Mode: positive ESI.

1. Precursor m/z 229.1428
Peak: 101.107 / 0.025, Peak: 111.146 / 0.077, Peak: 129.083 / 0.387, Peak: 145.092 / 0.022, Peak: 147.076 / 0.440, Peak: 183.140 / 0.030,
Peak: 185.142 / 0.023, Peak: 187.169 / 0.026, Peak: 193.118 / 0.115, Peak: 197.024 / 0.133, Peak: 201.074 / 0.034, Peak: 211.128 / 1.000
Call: Tentative composition C12H21O4+. This scan alone may not settle the call. Much of the strong signal is not assigned to this ion. Eluted at 551 s.

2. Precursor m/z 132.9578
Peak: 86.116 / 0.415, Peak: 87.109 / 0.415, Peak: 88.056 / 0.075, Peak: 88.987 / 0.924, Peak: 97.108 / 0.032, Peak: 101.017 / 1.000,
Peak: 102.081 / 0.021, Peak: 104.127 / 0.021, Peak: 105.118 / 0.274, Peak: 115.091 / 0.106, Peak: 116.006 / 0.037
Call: Likely inorganic or metal-containing ion. This scan alone may not settle the call. (p = 0.66). Eluted at 556 s.

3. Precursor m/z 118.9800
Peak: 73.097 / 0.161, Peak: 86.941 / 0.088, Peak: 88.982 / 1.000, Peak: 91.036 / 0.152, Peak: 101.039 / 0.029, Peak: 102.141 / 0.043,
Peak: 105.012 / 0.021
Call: Likely inorganic or metal-containing ion. This scan alone may not settle the call. (p = 0.78). Eluted at 557 s.

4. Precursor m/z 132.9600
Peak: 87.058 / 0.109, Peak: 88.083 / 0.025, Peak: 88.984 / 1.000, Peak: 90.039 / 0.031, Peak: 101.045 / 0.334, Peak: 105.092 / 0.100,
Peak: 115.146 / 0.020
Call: Likely inorganic or metal-containing ion. This scan alone may not settle the call. (p = 0.78). Eluted at 568 s.

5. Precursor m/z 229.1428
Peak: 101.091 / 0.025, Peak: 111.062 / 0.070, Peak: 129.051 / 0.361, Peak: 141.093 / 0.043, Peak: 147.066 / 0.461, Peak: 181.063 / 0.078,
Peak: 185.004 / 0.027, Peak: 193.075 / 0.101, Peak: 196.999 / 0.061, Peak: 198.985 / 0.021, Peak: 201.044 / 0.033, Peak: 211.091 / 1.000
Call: The ion is C12H21O4+. This scan alone may not settle the call. Much of the strong signal is not assigned to this ion. Eluted at 579 s.

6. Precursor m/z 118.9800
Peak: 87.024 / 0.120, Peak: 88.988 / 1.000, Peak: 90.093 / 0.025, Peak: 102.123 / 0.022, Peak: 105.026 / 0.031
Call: Likely inorganic or metal-containing ion. This scan alone may not settle the call. (p = 0.78). Eluted at 580 s.

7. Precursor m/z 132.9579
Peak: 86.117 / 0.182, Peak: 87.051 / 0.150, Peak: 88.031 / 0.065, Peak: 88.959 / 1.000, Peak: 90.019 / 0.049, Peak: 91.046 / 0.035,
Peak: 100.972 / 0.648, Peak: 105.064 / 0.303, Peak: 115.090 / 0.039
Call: Likely inorganic or metal-containing ion. (p = 0.80). Eluted at 587 s.

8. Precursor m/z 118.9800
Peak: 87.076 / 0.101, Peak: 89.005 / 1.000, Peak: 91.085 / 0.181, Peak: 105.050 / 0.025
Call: Likely inorganic or metal-containing ion. This scan alone may not settle the call. (p = 0.78). Eluted at 606 s.

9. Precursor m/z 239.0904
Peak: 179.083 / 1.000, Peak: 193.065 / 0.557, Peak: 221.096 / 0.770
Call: Tentative composition C12H15O5+. This scan alone may not settle the call. Much of the strong signal is not assigned to this ion. Eluted at 616 s.

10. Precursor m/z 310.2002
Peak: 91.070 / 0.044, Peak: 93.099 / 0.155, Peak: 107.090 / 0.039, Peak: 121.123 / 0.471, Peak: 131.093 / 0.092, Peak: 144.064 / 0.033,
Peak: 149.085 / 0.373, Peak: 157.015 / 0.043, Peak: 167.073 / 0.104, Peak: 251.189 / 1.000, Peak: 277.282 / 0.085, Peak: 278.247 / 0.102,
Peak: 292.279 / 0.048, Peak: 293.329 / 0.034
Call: Tentative composition C15H29NNaO4+. Another ion of the same compound would help confirm this. (p = 0.58). Eluted at 628 s.

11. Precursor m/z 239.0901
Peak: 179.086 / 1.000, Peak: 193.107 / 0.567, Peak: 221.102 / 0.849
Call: Tentative composition C12H15O5+. This scan alone may not settle the call. Much of the strong signal is not assigned to this ion. Eluted at 629 s.

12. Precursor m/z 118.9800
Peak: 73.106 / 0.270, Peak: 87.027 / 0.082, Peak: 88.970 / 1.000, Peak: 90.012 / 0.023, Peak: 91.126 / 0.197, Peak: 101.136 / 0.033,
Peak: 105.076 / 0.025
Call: Likely inorganic or metal-containing ion. This scan alone may not settle the call. (p = 0.78). Eluted at 630 s.

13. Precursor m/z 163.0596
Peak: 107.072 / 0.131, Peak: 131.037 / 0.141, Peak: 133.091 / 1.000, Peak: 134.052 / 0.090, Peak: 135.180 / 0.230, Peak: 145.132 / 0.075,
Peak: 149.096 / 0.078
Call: Tentative composition C6H11O5+. This scan alone may not settle the call. Much of the strong signal is not assigned to this ion. Eluted at 635 s.

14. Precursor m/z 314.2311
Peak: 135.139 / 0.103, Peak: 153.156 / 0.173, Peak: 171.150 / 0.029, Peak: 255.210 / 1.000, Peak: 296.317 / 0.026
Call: Tentative composition C17H32NO4+. This scan alone may not settle the call. Much of the strong signal is not assigned to this ion. Eluted at 639 s.

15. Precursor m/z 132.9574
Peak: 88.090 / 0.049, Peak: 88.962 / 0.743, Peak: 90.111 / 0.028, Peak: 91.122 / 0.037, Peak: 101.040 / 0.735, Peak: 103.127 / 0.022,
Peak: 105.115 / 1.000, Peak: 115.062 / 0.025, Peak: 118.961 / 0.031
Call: Likely inorganic or metal-containing ion. This scan alone may not settle the call. (p = 0.57). Eluted at 645 s.

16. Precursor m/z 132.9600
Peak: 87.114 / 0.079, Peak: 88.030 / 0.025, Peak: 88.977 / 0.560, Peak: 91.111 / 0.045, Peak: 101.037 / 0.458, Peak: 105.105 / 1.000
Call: Likely inorganic or metal-containing ion. This scan alone may not settle the call. (p = 0.78). Eluted at 655 s.

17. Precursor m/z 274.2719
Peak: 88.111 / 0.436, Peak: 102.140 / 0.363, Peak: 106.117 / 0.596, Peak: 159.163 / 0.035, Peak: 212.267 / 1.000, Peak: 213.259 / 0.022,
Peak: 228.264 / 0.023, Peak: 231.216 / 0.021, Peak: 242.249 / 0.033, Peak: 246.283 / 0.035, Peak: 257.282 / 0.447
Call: Tentative composition C16H36NO2+. This scan alone may not settle the call. Much of the strong signal is not assigned to this ion. Eluted at 661 s.

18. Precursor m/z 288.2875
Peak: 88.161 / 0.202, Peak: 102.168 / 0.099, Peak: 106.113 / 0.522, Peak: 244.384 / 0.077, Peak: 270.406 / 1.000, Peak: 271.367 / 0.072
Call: Tentative composition C17H38NO2+. This scan alone may not settle the call. Much of the strong signal is not assigned to this ion. Eluted at 666 s.

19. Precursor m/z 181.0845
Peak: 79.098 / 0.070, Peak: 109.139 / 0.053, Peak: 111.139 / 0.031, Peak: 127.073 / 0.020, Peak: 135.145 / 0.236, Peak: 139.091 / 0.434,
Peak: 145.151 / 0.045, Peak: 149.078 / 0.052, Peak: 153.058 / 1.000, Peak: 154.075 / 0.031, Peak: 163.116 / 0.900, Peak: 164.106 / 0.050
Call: Tentative composition C10H13O3+. This scan alone may not settle the call. Much of the strong signal is not assigned to this ion. Eluted at 669 s.

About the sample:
Species: Homo sapiens
MS platform: LTQ Orbitrap Velos (Thermo Scientific)
Run details: material: maternal plasma
Data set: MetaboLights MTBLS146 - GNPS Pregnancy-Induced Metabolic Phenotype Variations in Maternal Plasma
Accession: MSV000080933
